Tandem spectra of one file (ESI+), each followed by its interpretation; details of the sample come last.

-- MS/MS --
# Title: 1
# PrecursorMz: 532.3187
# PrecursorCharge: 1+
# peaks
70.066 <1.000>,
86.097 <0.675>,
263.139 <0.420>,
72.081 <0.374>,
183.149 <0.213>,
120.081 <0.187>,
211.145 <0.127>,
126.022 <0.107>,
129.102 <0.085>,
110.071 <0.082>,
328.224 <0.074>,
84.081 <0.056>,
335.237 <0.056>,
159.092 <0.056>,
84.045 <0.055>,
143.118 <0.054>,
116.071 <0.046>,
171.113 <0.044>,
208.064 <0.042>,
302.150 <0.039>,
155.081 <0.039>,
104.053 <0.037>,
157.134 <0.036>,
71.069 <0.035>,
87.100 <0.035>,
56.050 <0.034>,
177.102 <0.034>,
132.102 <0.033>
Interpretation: By mass alone: 159.092 C10H11N2+, 143.118 C7H15N2O+, 120.081 C8H10N+, 110.071 C5H8N3+, 86.097 C5H12N+, 84.081 C5H10N+, 84.045 C4H6NO+, 72.081 C4H10N+, 70.066 C4H8N+. No confident formula. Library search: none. RT = 205 s

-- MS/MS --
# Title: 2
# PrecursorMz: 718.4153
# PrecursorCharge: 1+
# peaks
86.097 <1.000> "C5H12N+",
70.066 <0.977> "C4H8N+",
167.082 <0.604> "C8H11N2O2+",
185.092 <0.565> "C8H13N2O3+",
280.166 <0.460> "C14H22N3O3+",
72.081 <0.420> "C4H10N+",
101.071 <0.410> "C4H9N2O+",
120.081 <0.348> "C8H10N+",
143.118 <0.322> "C7H15N2O+",
298.176 <0.319> "C14H24N3O4+",
272.161 <0.256> "C12H22N3O4+",
472.277 <0.240> "C21H38N5O7+",
171.113 <0.223> "C8H15N2O2+",
219.150 <0.207> "C13H19N2O+",
169.134 <0.197> "C9H17N2O+",
157.097 <0.177> "C7H13N2O2+",
397.245 <0.159>,
299.172 <0.158> "C13H23N4O4+",
197.129 <0.151> "C10H17N2O2+",
247.144 <0.140> "C14H19N2O2+",
175.108 <0.133> "C7H15N2O3+",
84.045 <0.127> "C4H6NO+",
185.165 <0.103> "C10H21N2O+",
369.251 <0.094> "C18H33N4O4+",
213.160 <0.088> "C11H21N2O2+",
270.181 <0.088> "C13H24N3O3+",
201.123 <0.077> "C9H17N2O3+",
252.171 <0.068> "C13H22N3O2+"
Interpretation: C35H56N7O9+; most likely C35H55N7O9 as [M+H]+. No structure assigned. Confidence 0.73. RT = 200 s

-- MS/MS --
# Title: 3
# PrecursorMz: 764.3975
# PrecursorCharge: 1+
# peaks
70.065 <1.000> "C4H8N+",
136.076 <0.504> "C8H10NO+",
284.139 <0.489> "C16H18N3O2+",
403.198 <0.469>,
125.071 <0.411> "C6H9N2O+",
256.146 <0.358> "C15H18N3O+",
72.081 <0.328> "C4H10N+",
159.092 <0.321> "C10H11N2+",
171.149 <0.231> "C9H19N2O+",
199.144 <0.196> "C10H19N2O2+",
86.097 <0.177> "C5H12N+",
289.118 <0.163> "C15H17N2O4+",
229.155 <0.152> "C11H21N2O3+",
385.188 <0.115> "C20H25N4O4+",
306.145 <0.090> "C15H20N3O4+",
233.128 <0.076> "C13H17N2O2+",
261.123 <0.072> "C14H17N2O3+",
120.081 <0.064> "C8H10N+",
566.262 <0.052> "C29H36N5O7+",
187.108 <0.046> "C8H15N2O3+",
130.065 <0.046> "C9H8N+",
288.132 <0.039>,
110.072 <0.037>,
230.159 <0.037>,
285.144 <0.037>,
183.149 <0.035>,
404.202 <0.034>,
268.130 <0.034>
Interpretation: [M+H]+ of C39H53N7O9; probably CC(C)C(N)C(=O)NC(C(=O)NC(Cc1ccc(O)cc1)C(=O)N1CCCC1C(=O)NC(Cc1c[nH]c2ccccc12)C(=O)NC(C(=O)O)C(C)O)C(C)C or a near isomer. Class: Polypeptides. Confidence 0.77. RT = 198 s.
Chance of each structure for C39H53N7O9 [M+H]+: CC(C)C(N)C(=O)NC(C(=O)NC(Cc1ccc(O)cc1)C(=O)N1CCCC1C(=O)NC(Cc1c[nH]c2ccccc12)C(=O)NC(C(=O)O)C(C)O)C(C)C (0.77); something else (0.23)

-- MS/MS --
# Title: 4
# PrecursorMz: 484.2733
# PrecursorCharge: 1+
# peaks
86.097 <1.000> "C5H12N+",
126.022 <0.926> "C2H8NO3S+",
70.066 <0.524> "C4H8N+",
72.081 <0.291> "C4H10N+",
323.237 <0.242> "C23H31O+",
466.263 <0.227> "C25H40NO5S+",
120.081 <0.183> "C8H10N+",
199.181 <0.143>,
129.102 <0.128>,
341.248 <0.124> "C23H33O2+",
227.176 <0.118>,
84.081 <0.104> "C5H10N+",
159.118 <0.102> "C12H15+",
281.227 <0.095> "C21H29+",
84.045 <0.076> "C4H6NO+",
110.071 <0.072>,
155.082 <0.065>,
305.225 <0.061>,
102.055 <0.058> "C4H8NO2+",
109.101 <0.056> "C8H13+",
95.086 <0.055> "C7H11+",
199.149 <0.054> "C15H19+",
173.133 <0.054> "C13H17+",
161.133 <0.053> "C12H17+",
448.254 <0.052> "C25H38NO4S+",
295.242 <0.048> "C22H31+",
359.259 <0.048> "C23H35O3+",
185.132 <0.046> "C14H17+"
Interpretation: Tentative composition C25H42NO6S+. Confidence 0.57. RT = 203 s.
Chance of each structure: CC(CC(=O)NCCS(=O)(=O)O)C1CCC2C3C(O)CC4CC(=O)CCC4(C)C3CCC12C as [M+H]+ (in silico) (0.07); CC(CC(=O)NCCS(=O)(=O)O)C1CCC2C3C(O)C(O)C4CC(O)CCC4(C)C3CCC12C as [M+H-H2O]+ (in silico) (0.04); something else (0.89)

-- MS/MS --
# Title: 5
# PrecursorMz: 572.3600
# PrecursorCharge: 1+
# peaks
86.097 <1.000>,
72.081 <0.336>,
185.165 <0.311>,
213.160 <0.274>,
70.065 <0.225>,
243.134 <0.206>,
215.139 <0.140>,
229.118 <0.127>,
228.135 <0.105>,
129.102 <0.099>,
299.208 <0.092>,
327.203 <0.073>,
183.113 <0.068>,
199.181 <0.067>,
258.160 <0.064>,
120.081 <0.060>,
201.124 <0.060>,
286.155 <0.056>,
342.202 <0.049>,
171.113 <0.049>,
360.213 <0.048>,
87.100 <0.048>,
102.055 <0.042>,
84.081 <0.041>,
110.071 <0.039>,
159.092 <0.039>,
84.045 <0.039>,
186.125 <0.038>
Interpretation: By mass alone: 120.081 C8H10N+, 86.097 C5H12N+, 72.081 C4H10N+, 70.065 C4H8N+. No confident formula. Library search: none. RT = 201 s

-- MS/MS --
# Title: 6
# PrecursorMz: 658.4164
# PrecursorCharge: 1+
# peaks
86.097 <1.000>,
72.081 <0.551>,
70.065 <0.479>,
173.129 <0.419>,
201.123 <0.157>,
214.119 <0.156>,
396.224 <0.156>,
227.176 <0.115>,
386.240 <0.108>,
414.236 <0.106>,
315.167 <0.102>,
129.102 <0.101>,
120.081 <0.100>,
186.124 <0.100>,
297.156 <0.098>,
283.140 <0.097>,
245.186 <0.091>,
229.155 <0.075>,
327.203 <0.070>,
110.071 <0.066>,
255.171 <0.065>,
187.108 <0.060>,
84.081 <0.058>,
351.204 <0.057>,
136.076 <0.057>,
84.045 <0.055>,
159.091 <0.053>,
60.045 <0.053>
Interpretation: By mass alone: 173.129 C8H17N2O2+, 136.076 C8H10NO+, 120.081 C8H10N+, 110.071 C5H8N3+, 86.097 C5H12N+, 84.081 C5H10N+, 84.045 C4H6NO+, 72.081 C4H10N+, 70.065 C4H8N+, 60.045 C2H6NO+. No confident formula. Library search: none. RT = 206 s

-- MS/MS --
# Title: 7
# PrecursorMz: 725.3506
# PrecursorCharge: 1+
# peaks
284.124 <1.000> "C12H18N3O5+",
70.065 <0.537> "C4H8N+",
213.087 <0.453> "C9H13N2O4+",
86.097 <0.428> "C5H12N+",
136.076 <0.230> "C8H10NO+",
185.092 <0.194> "C8H13N2O3+",
397.208 <0.176>,
266.114 <0.156> "C12H16N3O4+",
72.081 <0.151> "C4H10N+",
169.098 <0.151> "C8H13N2O2+",
120.081 <0.097> "C8H10N+",
224.103 <0.073> "C10H14N3O3+",
141.103 <0.072> "C7H13N2O+",
369.214 <0.070> "C17H29N4O5+",
285.126 <0.068>,
329.150 <0.062> "C18H21N2O4+",
249.160 <0.053> "C14H21N2O2+",
84.044 <0.050> "C4H6NO+",
157.134 <0.047> "C8H17N2O+",
256.130 <0.045> "C11H18N3O4+",
110.072 <0.043> "C5H8N3+",
226.119 <0.042> "C10H16N3O3+",
167.082 <0.034>,
56.050 <0.032>
Interpretation: C36H49N6O10+; most likely C36H48N6O10 as [M+H]+. No structure assigned. Confidence 0.89. RT = 205 s.
Chance of each structure for C36H48N6O10 [M+H]+: CCC(C)C(NC(=O)C(C)NC(=O)C1CCCN1C(=O)C(N)CC(=O)O)C(=O)NC(Cc1ccc(O)cc1)C(=O)NC(Cc1ccccc1)C(=O)O (in silico) (0.13); something else (0.87)

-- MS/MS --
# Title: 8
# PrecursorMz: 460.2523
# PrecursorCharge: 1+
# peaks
86.097 <1.000> "C5H12N+",
335.237 <0.509> "C24H31O+",
70.066 <0.471> "C4H8N+",
72.081 <0.354> "C4H10N+",
126.022 <0.327> "C2H8NO3S+",
317.227 <0.302> "C24H29+",
120.081 <0.281> "C8H10N+",
460.252 <0.193> "C26H38NO4S+ precursor",
110.071 <0.153>,
235.148 <0.152> "C18H19+",
209.133 <0.150> "C16H17+",
84.081 <0.133> "C5H10N+",
253.159 <0.121> "C18H21O+",
227.143 <0.120> "C16H19O+",
197.130 <0.110>,
187.144 <0.098>,
129.102 <0.097>,
225.165 <0.096> "C17H21+",
215.140 <0.081>,
157.101 <0.077> "C12H13+",
84.045 <0.073> "C4H6NO+",
87.100 <0.072>,
208.064 <0.070> "C7H14NO4S+",
136.076 <0.068> "C8H10NO+",
223.147 <0.067> "C17H19+",
211.147 <0.065> "C16H19+",
183.116 <0.064> "C14H15+",
199.148 <0.055> "C15H19+"
Interpretation: Tentative composition C26H38NO4S+. This ion alone may not settle the call. Confidence 0.71. RT = 200 s

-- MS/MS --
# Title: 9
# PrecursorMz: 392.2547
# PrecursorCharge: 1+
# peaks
86.097 <1.000> "C5H12N+",
120.081 <0.485> "C8H10N+",
199.181 <0.263> "C11H23N2O+",
233.165 <0.262> "C14H21N2O+",
70.065 <0.173> "C4H8N+",
227.176 <0.085> "C12H23N2O2+",
261.160 <0.068> "C15H21N2O2+",
166.086 <0.037>,
72.081 <0.037>,
279.170 <0.037>
Interpretation: Tentatively Leu-Ile-Phe, CCC(C)C(NC(=O)C(N)CC(C)C)C(=O)NC(Cc1ccccc1)C(=O)O or a related isomer (C21H33N3O4, [M+H]+). Class: Polypeptides. Confidence 0.52. RT = 206 s.
Chance of each structure for C21H33N3O4 [M+H]+: Leu-Leu-Phe, CC(C)CC(N)C(=O)NC(CC(C)C)C(=O)NC(Cc1ccccc1)C(=O)O (0.14); Ile-Leu-Phe, CCC(C)C(N)C(=O)NC(CC(C)C)C(=O)NC(Cc1ccccc1)C(=O)O (0.05); Ile-Ile-Phe, CCC(C)C(N)C(=O)NC(C(=O)NC(Cc1ccccc1)C(=O)O)C(C)CC (0.04); Leu-Ile-Phe, CCC(C)C(NC(=O)C(N)CC(C)C)C(=O)NC(Cc1ccccc1)C(=O)O (0.03); something else (0.74)

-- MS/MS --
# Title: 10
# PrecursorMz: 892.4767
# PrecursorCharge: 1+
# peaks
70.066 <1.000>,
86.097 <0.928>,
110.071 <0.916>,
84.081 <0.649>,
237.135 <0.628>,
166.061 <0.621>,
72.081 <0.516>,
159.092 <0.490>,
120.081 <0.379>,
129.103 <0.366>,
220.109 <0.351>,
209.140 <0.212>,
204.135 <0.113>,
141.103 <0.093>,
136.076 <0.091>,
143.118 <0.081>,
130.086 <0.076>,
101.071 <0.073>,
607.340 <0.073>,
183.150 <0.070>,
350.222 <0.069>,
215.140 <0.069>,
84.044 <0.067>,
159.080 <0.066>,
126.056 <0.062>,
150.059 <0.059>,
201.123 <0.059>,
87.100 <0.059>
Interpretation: By mass alone: 159.092 C10H11N2+, 141.103 C7H13N2O+, 136.076 C8H10NO+, 130.086 C6H12NO2+, 126.056 C6H8NO2+, 120.081 C8H10N+, 110.071 C5H8N3+, 101.071 C4H9N2O+, 86.097 C5H12N+, 84.081 C5H10N+, 84.044 C4H6NO+, 72.081 C4H10N+, 70.066 C4H8N+. No confident formula. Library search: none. RT = 201 s

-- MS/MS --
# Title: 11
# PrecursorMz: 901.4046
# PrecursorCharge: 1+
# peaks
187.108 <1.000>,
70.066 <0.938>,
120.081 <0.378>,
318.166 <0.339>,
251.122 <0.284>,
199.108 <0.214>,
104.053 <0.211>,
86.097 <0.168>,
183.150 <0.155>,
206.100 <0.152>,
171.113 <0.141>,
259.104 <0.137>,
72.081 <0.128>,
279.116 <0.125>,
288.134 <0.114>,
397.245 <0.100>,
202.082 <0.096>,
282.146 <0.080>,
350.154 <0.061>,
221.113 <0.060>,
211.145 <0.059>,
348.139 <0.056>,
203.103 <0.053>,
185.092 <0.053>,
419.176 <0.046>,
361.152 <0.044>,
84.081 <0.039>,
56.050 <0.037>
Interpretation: By mass alone: 171.113 C8H15N2O2+, 120.081 C8H10N+, 86.097 C5H12N+, 72.081 C4H10N+, 70.066 C4H8N+. No confident formula. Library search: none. RT = 198 s

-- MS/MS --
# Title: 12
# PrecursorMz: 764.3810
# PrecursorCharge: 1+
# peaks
86.097 <1.000> "C5H12N+",
157.134 <0.835> "C8H17N2O+",
300.155 <0.666> "C13H22N3O5+",
201.124 <0.561> "C9H17N2O3+",
185.129 <0.526> "C9H17N2O2+",
70.065 <0.399> "C4H8N+",
120.081 <0.357> "C8H10N+",
229.119 <0.308> "C10H17N2O4+",
235.108 <0.228> "C12H15N2O3+",
169.134 <0.168> "C9H17N2O+",
344.146 <0.128>,
72.081 <0.121> "C4H10N+",
263.103 <0.121> "C13H15N2O4+",
197.129 <0.115> "C10H17N2O2+",
237.124 <0.101> "C12H17N2O3+",
385.246 <0.095> "C18H33N4O5+",
110.072 <0.073> "C5H8N3+",
187.144 <0.063> "C9H19N2O2+",
183.113 <0.054> "C9H15N2O2+",
334.139 <0.051> "C16H20N3O5+",
528.265 <0.047>,
136.076 <0.042> "C8H10NO+",
413.239 <0.041>,
301.158 <0.040>,
415.184 <0.033>,
141.066 <0.032>,
88.039 <0.032>,
447.225 <0.031>
Interpretation: Tentative composition C35H54N7O12+. Confidence 0.66. RT = 208 s

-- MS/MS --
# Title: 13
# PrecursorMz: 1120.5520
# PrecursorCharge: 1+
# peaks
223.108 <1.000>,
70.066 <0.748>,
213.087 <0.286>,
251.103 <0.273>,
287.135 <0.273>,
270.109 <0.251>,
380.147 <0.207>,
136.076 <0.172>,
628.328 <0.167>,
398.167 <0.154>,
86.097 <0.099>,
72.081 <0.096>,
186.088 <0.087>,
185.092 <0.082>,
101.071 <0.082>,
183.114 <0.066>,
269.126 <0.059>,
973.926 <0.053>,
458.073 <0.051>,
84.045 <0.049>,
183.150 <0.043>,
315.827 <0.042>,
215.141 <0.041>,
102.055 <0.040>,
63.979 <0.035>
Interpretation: By mass alone: 136.076 C8H10NO+, 101.071 C4H9N2O+, 86.097 C5H12N+, 72.081 C4H10N+, 70.066 C4H8N+. No confident formula. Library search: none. RT = 206 s

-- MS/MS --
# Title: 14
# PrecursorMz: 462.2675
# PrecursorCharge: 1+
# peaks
126.022 <1.000> "C2H8NO3S+",
337.253 <0.689> "C24H33O+",
319.242 <0.526> "C24H31+",
209.133 <0.494> "C16H17+",
86.097 <0.438> "C5H12N+",
72.081 <0.431> "C4H10N+",
462.268 <0.411> "C26H40NO4S+ precursor",
227.144 <0.405> "C16H19O+",
159.117 <0.270> "C12H15+",
120.081 <0.270> "C8H10N+",
70.066 <0.260> "C4H8N+",
199.148 <0.194> "C15H19+",
208.064 <0.183> "C7H14NO4S+",
213.164 <0.175> "C16H21+",
227.178 <0.147>,
129.102 <0.140>,
157.101 <0.126> "C12H13+",
185.132 <0.121> "C14H17+",
81.070 <0.119> "C6H9+",
145.101 <0.102> "C11H13+",
105.070 <0.094> "C8H9+",
93.070 <0.092> "C7H9+",
211.148 <0.092> "C16H19+",
183.117 <0.089> "C14H15+",
133.101 <0.088> "C10H13+",
161.133 <0.085> "C12H17+",
107.086 <0.083> "C8H11+",
223.149 <0.080> "C17H19+"
Interpretation: Tentative composition C26H40NO4S+. Confidence 0.64. RT = 203 s

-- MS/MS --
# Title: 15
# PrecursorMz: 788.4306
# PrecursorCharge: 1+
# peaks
86.097 <1.000> "C5H12N+",
70.065 <0.434> "C4H8N+",
101.071 <0.346> "C4H9N2O+",
169.134 <0.341> "C9H17N2O+",
272.160 <0.331> "C12H22N3O4+",
197.129 <0.268> "C10H17N2O2+",
242.150 <0.267> "C11H20N3O3+",
231.113 <0.186> "C13H15N2O2+",
84.045 <0.165> "C4H6NO+",
276.134 <0.140> "C14H18N3O3+",
143.118 <0.134> "C7H15N2O+",
120.081 <0.131> "C8H10N+",
419.230 <0.127>,
517.278 <0.123>,
84.081 <0.117> "C5H10N+",
72.081 <0.116> "C4H10N+",
171.113 <0.104> "C8H15N2O2+",
387.167 <0.089>,
370.210 <0.086>,
299.172 <0.084>,
259.177 <0.076> "C11H23N4O3+",
129.102 <0.072>,
330.145 <0.070>,
472.255 <0.070>,
361.225 <0.069> "C19H29N4O3+",
110.071 <0.068> "C5H8N3+",
489.283 <0.068>,
129.066 <0.066> "C5H9N2O2+"
Interpretation: C37H58N9O10+; most likely C37H57N9O10 as [M+H]+. No structure assigned. Class: Polypeptides. Confidence 0.80. RT = 202 s

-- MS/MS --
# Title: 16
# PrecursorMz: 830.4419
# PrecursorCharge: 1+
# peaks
70.065 <1.000> "C4H8N+",
86.097 <0.483> "C5H12N+",
183.150 <0.323> "C10H19N2O+",
211.144 <0.263> "C11H19N2O2+",
72.081 <0.213> "C4H10N+",
120.081 <0.171> "C8H10N+",
155.082 <0.120> "C7H11N2O2+",
229.154 <0.106> "C11H21N2O3+",
259.103 <0.105>,
171.076 <0.098> "C7H11N2O3+",
116.071 <0.091> "C5H10NO2+",
215.140 <0.079> "C10H19N2O3+",
326.207 <0.078> "C16H28N3O4+",
129.102 <0.072>,
159.092 <0.070> "C10H11N2+",
202.083 <0.069> "C7H12N3O4+",
169.097 <0.069> "C8H13N2O2+",
84.045 <0.060> "C4H6NO+",
84.081 <0.057> "C5H10N+",
141.103 <0.056> "C7H13N2O+",
143.082 <0.056> "C6H11N2O2+",
110.072 <0.055> "C5H8N3+",
169.134 <0.052> "C9H17N2O+",
197.129 <0.050> "C10H17N2O2+",
136.076 <0.049> "C8H10NO+",
101.071 <0.032>,
242.151 <0.031>,
60.045 <0.030>
Interpretation: Tentative composition C39H60N9O11+. Confidence 0.55. RT = 205 s

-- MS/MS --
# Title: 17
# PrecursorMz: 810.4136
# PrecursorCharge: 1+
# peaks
70.065 <1.000> "C4H8N+",
86.097 <0.856> "C5H12N+",
72.081 <0.447> "C4H10N+",
364.196 <0.354>,
810.412 <0.284> "C37H57N9NaO10+ precursor",
120.081 <0.278> "C8H10N+",
511.265 <0.271>,
314.170 <0.187>,
110.071 <0.150> "C5H8N3+",
201.124 <0.134> "C9H17N2O3+",
104.053 <0.125>,
84.081 <0.115> "C5H10N+",
197.129 <0.104> "C10H17N2O2+",
199.145 <0.101> "C10H19N2O2+",
171.150 <0.093> "C9H19N2O+",
203.103 <0.092>,
129.102 <0.064>,
101.071 <0.060> "C4H9N2O+",
183.149 <0.060> "C10H19N2O+",
84.045 <0.058> "C4H6NO+",
229.119 <0.057>,
169.134 <0.053> "C9H17N2O+",
136.076 <0.048> "C8H10NO+",
198.088 <0.045> "C8H12N3O3+",
175.090 <0.045>,
281.159 <0.045>,
216.098 <0.045>,
173.129 <0.044> "C8H17N2O2+"
Interpretation: C37H57N9NaO10+; most likely C37H57N9O10 as [M+Na]+. No structure assigned. This ion alone may not settle the call. Confidence 0.74. RT = 202 s

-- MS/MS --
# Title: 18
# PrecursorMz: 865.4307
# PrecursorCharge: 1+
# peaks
86.097 <1.000> "C5H12N+",
157.134 <0.849> "C8H17N2O+",
300.155 <0.646> "C13H22N3O5+",
201.123 <0.617> "C9H17N2O3+",
185.129 <0.530> "C9H17N2O2+",
120.081 <0.429> "C8H10N+",
229.119 <0.387> "C10H17N2O4+",
235.108 <0.324> "C12H15N2O3+",
263.103 <0.253> "C13H15N2O4+",
334.140 <0.200> "C16H20N3O5+",
344.146 <0.160>,
219.113 <0.143> "C12H15N2O2+",
173.092 <0.125> "C7H13N2O3+",
191.118 <0.107> "C11H15N2O+",
385.244 <0.078>,
70.065 <0.069> "C4H8N+",
183.113 <0.067> "C9H15N2O2+",
562.250 <0.055>,
183.149 <0.055> "C10H19N2O+",
259.180 <0.052> "C16H23N2O+",
402.202 <0.048> "C21H28N3O5+",
405.178 <0.048>,
528.268 <0.046> "C23H38N5O9+",
141.066 <0.046> "C6H9N2O2+",
320.160 <0.044>,
301.158 <0.042>,
447.225 <0.041>,
415.184 <0.039>
Interpretation: Tentative composition C39H61N8O14+. Confidence 0.65. RT = 204 s

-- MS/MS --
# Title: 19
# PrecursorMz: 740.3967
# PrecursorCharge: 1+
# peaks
86.097 <1.000> "C5H12N+",
70.066 <0.890> "C4H8N+",
120.081 <0.389> "C8H10N+",
72.081 <0.365> "C4H10N+",
201.124 <0.321> "C9H17N2O3+",
740.392 <0.302> "C35H55N7NaO9+ precursor",
136.076 <0.274> "C8H10NO+",
185.165 <0.179> "C10H21N2O+",
84.045 <0.145> "C4H6NO+",
84.081 <0.115> "C5H10N+",
110.071 <0.111> "C5H8N3+",
129.103 <0.111>,
101.071 <0.110> "C4H9N2O+",
213.160 <0.109> "C11H21N2O2+",
183.149 <0.098> "C10H19N2O+",
425.216 <0.096>,
244.093 <0.086> "C9H14N3O5+",
159.092 <0.083> "C10H11N2+",
133.061 <0.072> "C4H9N2O3+",
155.082 <0.071> "C7H11N2O2+",
538.302 <0.069>,
74.060 <0.064> "C3H8NO+",
102.055 <0.064> "C4H8NO2+",
104.053 <0.063>,
229.119 <0.060>,
229.155 <0.055> "C11H21N2O3+",
171.113 <0.038>,
227.104 <0.036>
Interpretation: Tentative composition C35H55N7NaO9+. This ion alone may not settle the call. Confidence 0.72. RT = 202 s

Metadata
Species: Mus musculus
Instrument: Q Exactive
Extract: methanol-water (1:1)
Method: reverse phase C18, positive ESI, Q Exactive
Material: duodenum
Project: ABX 3D Mouse Plates 1-16
Tags: 3DMouse
